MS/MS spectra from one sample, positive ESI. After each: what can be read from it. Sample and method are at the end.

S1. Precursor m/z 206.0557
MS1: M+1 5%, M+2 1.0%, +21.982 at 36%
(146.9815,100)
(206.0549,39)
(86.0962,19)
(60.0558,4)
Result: [M+Na]+ of C5H14NO4P, probably Phosphocholine, C[N+](C)(C)CCOP(=O)([O-])O. RT 118 s.
Ranked candidates for C5H14NO4P [M+Na]+: Phosphocholine, C[N+](C)(C)CCOP(=O)([O-])O, p=89% | none of these, p=11%
Annotated peaks: 206.0549 = C5H14NNaO4P+ precursor | 146.9815 = C2H5NaO4P+ loss of C3H9N | 86.0962 = C5H12N+

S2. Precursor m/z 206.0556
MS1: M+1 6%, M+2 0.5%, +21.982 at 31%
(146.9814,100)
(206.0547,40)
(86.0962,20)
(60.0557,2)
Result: [M+Na]+ of C5H14NO4P, probably Phosphocholine, C[N+](C)(C)CCOP(=O)([O-])O. RT 98 s.
Ranked candidates for C5H14NO4P [M+Na]+: Phosphocholine, C[N+](C)(C)CCOP(=O)([O-])O, p=89% | none of these, p=11%
Annotated peaks: 206.0547 = C5H14NNaO4P+ precursor | 146.9814 = C2H5NaO4P+ loss of C3H9N | 86.0962 = C5H12N+

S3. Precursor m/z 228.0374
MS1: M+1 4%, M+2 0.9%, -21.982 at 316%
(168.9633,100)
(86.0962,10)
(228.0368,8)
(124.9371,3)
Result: Likely inorganic or metal-containing ion. RT 96 s.

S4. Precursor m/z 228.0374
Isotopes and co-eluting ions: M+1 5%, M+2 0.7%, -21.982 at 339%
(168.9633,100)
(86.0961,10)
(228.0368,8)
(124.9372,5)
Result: Likely inorganic or metal-containing ion. RT 83 s.

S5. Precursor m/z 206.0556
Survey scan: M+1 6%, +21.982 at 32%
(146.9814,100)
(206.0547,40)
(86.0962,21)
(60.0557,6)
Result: [M+Na]+ of C5H14NO4P, probably Phosphocholine, C[N+](C)(C)CCOP(=O)([O-])O. RT 124 s.
Ranked candidates for C5H14NO4P [M+Na]+: Phosphocholine, C[N+](C)(C)CCOP(=O)([O-])O, p=89% | none of these, p=11%
Annotated peaks: 206.0547 = C5H14NNaO4P+ precursor | 146.9814 = C2H5NaO4P+ loss of C3H9N | 86.0962 = C5H12N+

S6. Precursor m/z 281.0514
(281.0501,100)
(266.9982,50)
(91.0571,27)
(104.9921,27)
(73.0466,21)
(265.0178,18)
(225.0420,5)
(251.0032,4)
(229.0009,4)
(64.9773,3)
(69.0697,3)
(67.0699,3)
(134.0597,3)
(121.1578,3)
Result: Likely siloxane background ion. RT 101 s.

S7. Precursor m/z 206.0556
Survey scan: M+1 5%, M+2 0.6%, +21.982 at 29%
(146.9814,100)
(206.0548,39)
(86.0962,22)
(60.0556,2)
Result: [M+Na]+ of C5H14NO4P, probably Phosphocholine, C[N+](C)(C)CCOP(=O)([O-])O. RT 92 s.
Ranked candidates for C5H14NO4P [M+Na]+: Phosphocholine, C[N+](C)(C)CCOP(=O)([O-])O, p=89% | none of these, p=11%
Annotated peaks: 206.0548 = C5H14NNaO4P+ precursor | 146.9814 = C2H5NaO4P+ loss of C3H9N | 86.0962 = C5H12N+

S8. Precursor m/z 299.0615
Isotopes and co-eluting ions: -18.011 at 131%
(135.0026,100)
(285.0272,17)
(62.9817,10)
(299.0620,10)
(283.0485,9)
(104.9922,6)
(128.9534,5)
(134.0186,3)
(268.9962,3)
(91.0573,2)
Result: Candidate ion formulas, none certain: C12H16N2O3PS+ (score 0.19, explains 51%). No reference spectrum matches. RT 72 s.

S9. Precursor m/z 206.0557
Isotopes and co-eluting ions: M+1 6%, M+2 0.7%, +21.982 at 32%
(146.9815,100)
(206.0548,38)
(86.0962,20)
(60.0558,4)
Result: [M+Na]+ of C5H14NO4P, probably Phosphocholine, C[N+](C)(C)CCOP(=O)([O-])O. RT 111 s.
Ranked candidates for C5H14NO4P [M+Na]+: Phosphocholine, C[N+](C)(C)CCOP(=O)([O-])O, p=89% | none of these, p=11%
Annotated peaks: 206.0548 = C5H14NNaO4P+ precursor | 146.9815 = C2H5NaO4P+ loss of C3H9N | 86.0962 = C5H12N+

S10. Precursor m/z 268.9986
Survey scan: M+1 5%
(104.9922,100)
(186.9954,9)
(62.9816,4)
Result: Reads as salt cluster ion (C6H9O6Na4+). RT 77 s.

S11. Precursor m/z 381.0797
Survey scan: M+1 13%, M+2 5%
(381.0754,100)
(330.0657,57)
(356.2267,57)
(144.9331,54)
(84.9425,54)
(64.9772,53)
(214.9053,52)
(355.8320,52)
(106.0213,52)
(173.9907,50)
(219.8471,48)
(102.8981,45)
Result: Likely inorganic or metal-containing ion. RT 98 s.

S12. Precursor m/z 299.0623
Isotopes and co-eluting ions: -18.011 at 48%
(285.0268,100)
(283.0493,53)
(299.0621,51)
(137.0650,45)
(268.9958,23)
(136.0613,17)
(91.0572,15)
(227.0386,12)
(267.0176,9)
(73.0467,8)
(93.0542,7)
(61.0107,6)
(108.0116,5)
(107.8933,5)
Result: Small ions: 136.0613 C5H6N5+, 93.0542 C3H9O3+. Commonly read as 136.0613 (protonated adenine), though other structures fit. Formula: undetermined. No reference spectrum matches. RT 85 s.

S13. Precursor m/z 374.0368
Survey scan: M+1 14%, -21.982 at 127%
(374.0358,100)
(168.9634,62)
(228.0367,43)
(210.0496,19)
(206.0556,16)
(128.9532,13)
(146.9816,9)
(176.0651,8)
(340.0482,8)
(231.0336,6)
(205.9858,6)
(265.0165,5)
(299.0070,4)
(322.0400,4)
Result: Losses from the precursor: H2S to 340.0482. Formula: undetermined. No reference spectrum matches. RT 75 s.

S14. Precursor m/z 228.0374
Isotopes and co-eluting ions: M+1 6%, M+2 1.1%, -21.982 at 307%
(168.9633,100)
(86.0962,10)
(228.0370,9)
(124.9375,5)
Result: Likely inorganic or metal-containing ion. RT 102 s.

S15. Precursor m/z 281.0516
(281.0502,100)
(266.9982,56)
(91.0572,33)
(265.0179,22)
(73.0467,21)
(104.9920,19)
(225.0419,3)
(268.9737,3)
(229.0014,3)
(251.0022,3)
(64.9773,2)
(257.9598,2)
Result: Likely siloxane background ion. RT 89 s.

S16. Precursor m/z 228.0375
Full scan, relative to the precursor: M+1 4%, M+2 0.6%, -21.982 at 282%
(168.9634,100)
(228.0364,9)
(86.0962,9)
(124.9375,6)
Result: Likely inorganic or metal-containing ion. RT 108 s.

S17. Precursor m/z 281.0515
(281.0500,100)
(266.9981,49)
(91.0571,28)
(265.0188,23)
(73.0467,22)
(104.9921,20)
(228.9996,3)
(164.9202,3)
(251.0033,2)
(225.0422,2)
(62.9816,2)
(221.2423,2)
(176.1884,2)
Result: Likely siloxane background ion. RT 114 s.

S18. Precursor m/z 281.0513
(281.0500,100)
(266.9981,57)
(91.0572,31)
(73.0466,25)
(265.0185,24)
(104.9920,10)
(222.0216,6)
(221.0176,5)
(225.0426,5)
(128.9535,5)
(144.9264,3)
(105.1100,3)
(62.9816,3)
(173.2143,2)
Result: Likely siloxane background ion. RT 76 s.

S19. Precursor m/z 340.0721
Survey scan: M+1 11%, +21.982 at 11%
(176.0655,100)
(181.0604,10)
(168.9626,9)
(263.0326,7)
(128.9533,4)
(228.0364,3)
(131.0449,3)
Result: Candidate ion formulas, none certain: C10H19N3O6PS+ (score 0.09, explains 79%). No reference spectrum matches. RT 74 s.

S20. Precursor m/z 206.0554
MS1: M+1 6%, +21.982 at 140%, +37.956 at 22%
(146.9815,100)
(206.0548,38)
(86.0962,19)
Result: [M+Na]+ of C5H14NO4P, probably Phosphocholine, C[N+](C)(C)CCOP(=O)([O-])O. RT 72 s.
Ranked candidates for C5H14NO4P [M+Na]+: Phosphocholine, C[N+](C)(C)CCOP(=O)([O-])O, p=89% | none of these, p=11%
Annotated peaks: 206.0548 = C5H14NNaO4P+ precursor | 146.9815 = C2H5NaO4P+ loss of C3H9N | 86.0962 = C5H12N+

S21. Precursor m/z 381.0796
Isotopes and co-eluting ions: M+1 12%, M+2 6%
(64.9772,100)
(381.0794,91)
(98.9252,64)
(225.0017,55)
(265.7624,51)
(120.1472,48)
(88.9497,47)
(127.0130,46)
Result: Likely inorganic or metal-containing ion. RT 104 s.

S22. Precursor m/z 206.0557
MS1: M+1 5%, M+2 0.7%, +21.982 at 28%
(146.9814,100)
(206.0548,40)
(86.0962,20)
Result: [M+Na]+ of C5H14NO4P, probably Phosphocholine, C[N+](C)(C)CCOP(=O)([O-])O. RT 85 s.
Ranked candidates for C5H14NO4P [M+Na]+: Phosphocholine, C[N+](C)(C)CCOP(=O)([O-])O, p=89% | none of these, p=11%
Annotated peaks: 206.0548 = C5H14NNaO4P+ precursor | 146.9814 = C2H5NaO4P+ loss of C3H9N | 86.0962 = C5H12N+

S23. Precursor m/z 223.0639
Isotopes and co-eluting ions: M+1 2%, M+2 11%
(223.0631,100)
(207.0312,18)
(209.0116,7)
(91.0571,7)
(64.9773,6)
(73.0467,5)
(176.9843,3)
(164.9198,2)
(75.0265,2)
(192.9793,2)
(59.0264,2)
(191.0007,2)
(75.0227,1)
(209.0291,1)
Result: Likely siloxane background ion. RT 111 s.

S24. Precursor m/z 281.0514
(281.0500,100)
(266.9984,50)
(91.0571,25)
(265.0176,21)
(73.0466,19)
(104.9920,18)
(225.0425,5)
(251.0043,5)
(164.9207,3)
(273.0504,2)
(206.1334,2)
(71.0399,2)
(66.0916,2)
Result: Likely siloxane background ion. RT 120 s.

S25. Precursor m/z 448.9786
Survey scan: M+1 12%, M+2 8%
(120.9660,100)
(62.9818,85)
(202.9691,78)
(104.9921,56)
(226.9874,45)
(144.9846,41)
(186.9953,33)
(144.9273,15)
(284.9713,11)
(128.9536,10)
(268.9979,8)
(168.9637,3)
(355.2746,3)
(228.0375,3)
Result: Likely inorganic or metal-containing ion. RT 72 s.

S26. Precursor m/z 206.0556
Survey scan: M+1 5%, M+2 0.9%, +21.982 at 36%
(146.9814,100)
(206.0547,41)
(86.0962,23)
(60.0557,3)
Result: [M+Na]+ of C5H14NO4P, probably Phosphocholine, C[N+](C)(C)CCOP(=O)([O-])O. RT 105 s.
Ranked candidates for C5H14NO4P [M+Na]+: Phosphocholine, C[N+](C)(C)CCOP(=O)([O-])O, p=89% | none of these, p=11%
Annotated peaks: 206.0547 = C5H14NNaO4P+ precursor | 146.9814 = C2H5NaO4P+ loss of C3H9N | 86.0962 = C5H12N+

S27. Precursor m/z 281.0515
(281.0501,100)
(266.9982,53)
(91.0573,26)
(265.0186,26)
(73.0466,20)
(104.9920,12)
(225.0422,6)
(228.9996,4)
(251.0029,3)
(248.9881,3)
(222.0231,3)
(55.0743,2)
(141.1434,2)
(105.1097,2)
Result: Likely siloxane background ion. RT 82 s.

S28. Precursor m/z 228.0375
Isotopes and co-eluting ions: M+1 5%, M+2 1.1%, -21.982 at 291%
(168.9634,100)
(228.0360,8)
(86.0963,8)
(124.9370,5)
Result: Likely inorganic or metal-containing ion. RT 115 s.

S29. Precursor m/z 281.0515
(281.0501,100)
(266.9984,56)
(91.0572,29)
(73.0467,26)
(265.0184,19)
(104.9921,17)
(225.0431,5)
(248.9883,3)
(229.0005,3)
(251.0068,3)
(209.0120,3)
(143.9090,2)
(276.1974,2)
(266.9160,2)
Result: Likely siloxane background ion. RT 107 s.

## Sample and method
Organism or sample type: Homo sapiens
Instrument: Thermo Q Exactive Orbitrap
Preparation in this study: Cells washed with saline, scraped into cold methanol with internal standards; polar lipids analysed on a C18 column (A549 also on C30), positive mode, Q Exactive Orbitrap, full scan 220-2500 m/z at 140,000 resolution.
Strain: A549
Material: lung cancer cells
Method: reversed phase C18, positive mode
Time: 24 hours
Genotype: wild type
Treatment: 13C3 serine tracer
Project: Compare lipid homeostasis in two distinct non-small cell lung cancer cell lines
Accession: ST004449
